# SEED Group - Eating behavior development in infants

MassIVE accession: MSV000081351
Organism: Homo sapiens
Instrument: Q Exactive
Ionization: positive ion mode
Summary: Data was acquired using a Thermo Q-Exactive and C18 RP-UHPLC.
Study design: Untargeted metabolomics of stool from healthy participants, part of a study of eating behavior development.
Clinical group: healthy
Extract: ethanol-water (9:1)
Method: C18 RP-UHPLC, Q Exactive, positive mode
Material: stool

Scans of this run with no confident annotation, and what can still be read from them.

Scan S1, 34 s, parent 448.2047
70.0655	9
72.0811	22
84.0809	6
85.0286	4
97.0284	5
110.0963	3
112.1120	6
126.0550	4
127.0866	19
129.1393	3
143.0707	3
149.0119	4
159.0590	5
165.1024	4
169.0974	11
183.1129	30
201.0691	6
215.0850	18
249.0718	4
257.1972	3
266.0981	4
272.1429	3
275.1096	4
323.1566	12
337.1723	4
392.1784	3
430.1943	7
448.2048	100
Losses from the precursor: H2O to 430.1943. By mass alone: 169.0974 C8H13N2O2+, 127.0866 C6H11N2O+, 112.1120 C7H14N+, 72.0811 C4H10N+, 70.0655 C4H8N+. Often a marker: 70.0655 (proline immonium); isomers are possible. Ranked ion formulas (unconfirmed): C26H30N3O2S+ (score 0.59, explains 93%); C20H31N3NaO7+ (score 0.21, explains 93%); C23H28F2N3O4+ (score 0.12, explains 96%). If right, neutral C26H29N3O2S, [M+H]+. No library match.

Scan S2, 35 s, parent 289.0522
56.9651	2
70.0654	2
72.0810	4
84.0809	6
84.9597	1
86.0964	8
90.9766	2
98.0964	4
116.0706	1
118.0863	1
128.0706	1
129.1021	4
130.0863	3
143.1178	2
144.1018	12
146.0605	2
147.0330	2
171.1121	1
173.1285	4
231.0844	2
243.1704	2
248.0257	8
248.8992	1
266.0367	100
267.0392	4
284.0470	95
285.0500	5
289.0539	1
By mass alone: 86.0964 C5H12N+, 84.0809 C5H10N+. No confident formula. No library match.

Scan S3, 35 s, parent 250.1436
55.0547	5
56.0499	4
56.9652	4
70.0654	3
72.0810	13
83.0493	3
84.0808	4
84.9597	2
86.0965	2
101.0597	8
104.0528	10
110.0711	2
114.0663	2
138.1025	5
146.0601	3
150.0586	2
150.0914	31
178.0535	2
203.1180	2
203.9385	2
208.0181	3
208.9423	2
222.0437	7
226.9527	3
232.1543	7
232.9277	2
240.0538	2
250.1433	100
Best ion formula, uncertain: C14H20NO3+. (p = 0.80)

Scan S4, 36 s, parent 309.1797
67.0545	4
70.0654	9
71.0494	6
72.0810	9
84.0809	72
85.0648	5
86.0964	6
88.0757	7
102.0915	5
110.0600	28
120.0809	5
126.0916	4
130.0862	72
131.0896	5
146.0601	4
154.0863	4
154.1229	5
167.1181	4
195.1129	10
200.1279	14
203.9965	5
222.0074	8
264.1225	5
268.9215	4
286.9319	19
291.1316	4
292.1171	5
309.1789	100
By mass alone: 130.0862 C6H12NO2+, 110.0600 C6H8NO+, 84.0809 C5H10N+, 72.0810 C4H10N+, 70.0654 C4H8N+. Often a marker: 84.0809 (lysine or pipecolate immonium); isomers are possible. Ranked ion formulas (unconfirmed): C16H25N2O4+ (score 0.14, explains 79%). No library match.

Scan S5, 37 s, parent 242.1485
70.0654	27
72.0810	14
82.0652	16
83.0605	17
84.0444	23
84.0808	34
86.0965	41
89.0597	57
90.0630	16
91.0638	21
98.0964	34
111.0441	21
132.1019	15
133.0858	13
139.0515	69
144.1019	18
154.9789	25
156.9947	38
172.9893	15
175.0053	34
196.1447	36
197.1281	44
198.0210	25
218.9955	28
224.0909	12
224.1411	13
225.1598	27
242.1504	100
Losses from the precursor: CH3NO to 197.1281. By mass alone: 98.0964 C6H12N+, 89.0597 C4H9O2+, 86.0965 C5H12N+, 84.0808 C5H10N+, 70.0654 C4H8N+. Often a marker: 89.0597 (polyethylene glycol unit), 86.0965 (leucine or isoleucine immonium), 84.0808 (lysine or pipecolate immonium); isomers are possible. No confident formula. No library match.

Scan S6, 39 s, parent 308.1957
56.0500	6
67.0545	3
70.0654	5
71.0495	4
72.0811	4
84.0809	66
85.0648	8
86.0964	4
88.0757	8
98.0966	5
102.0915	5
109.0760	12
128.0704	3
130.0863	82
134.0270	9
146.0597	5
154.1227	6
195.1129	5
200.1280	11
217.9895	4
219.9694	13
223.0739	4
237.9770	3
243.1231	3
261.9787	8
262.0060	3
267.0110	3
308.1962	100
Fragment formulas: 130.0863 C6H12NO2+, 109.0760 C6H9N2+, 84.0809 C5H10N+. Best ion formula, uncertain: C16H26N3O3+. Class: Carboxylic acids and derivatives. (p = 0.82)

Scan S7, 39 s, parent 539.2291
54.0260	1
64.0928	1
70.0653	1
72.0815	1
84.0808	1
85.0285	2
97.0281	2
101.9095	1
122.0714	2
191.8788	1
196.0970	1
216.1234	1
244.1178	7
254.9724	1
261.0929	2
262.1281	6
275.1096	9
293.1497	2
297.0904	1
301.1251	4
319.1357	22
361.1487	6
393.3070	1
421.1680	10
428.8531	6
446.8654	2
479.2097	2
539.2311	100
By mass alone: 122.0714 C6H8N3+, 85.0285 C4H5O2+, 84.0808 C5H10N+, 70.0653 C4H8N+. No confident formula. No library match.

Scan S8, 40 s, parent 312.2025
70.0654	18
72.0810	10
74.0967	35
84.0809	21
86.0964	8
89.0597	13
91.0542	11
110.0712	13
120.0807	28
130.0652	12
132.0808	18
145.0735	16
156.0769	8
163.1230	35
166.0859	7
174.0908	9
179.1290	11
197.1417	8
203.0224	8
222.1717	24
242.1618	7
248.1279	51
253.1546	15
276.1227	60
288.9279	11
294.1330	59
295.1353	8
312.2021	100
By mass alone: 163.1230 C10H15N2+, 110.0712 C5H8N3+, 84.0809 C5H10N+, 74.0967 C4H12N+, 70.0654 C4H8N+. Often a marker: 110.0712 (histidine immonium), 84.0809 (lysine or pipecolate immonium), 70.0654 (proline immonium); isomers are possible. No confident formula. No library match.
